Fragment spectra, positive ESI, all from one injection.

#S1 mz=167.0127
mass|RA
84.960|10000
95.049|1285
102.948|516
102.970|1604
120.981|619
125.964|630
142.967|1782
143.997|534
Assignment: Likely inorganic or metal-containing ion. It comes off at 5.6 min.

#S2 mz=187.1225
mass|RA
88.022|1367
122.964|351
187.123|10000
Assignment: Best ion formula, uncertain: C12H15N2+. A better scan would help confirm this. It comes off at 5.7 min.

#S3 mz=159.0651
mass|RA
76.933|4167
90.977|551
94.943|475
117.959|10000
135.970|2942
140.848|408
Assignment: Likely inorganic or metal-containing ion. It comes off at 5.7 min.

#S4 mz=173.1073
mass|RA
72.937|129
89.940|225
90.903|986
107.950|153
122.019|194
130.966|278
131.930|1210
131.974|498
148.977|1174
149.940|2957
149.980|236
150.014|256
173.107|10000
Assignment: Likely inorganic or metal-containing ion. It comes off at 5.7 min.

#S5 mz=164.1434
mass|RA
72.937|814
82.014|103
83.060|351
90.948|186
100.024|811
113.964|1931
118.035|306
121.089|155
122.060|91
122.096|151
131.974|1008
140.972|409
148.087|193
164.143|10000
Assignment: Likely inorganic or metal-containing ion. A better scan would help confirm this. It comes off at 5.7 min.

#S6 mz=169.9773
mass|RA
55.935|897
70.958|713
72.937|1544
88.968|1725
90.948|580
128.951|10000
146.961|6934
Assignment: Likely inorganic or metal-containing ion. It comes off at 5.8 min.

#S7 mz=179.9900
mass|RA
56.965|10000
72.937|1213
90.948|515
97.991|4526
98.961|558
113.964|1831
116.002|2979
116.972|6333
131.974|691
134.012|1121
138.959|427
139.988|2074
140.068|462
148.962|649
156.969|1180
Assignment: Likely inorganic or metal-containing ion. It comes off at 5.8 min.

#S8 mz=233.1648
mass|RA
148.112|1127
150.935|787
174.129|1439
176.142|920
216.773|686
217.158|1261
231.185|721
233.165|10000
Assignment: Composition C14H21N2O+; not identified further. A better scan would help confirm this. It comes off at 5.8 min.

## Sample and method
MS platform: Q Exactive
Sample: run type: blank; method: C18 reversed-phase UHPLC, Q Exactive, positive mode
Dataset: SEED - Rat Cecum
Tags: SEED, CMI, rat, cecum
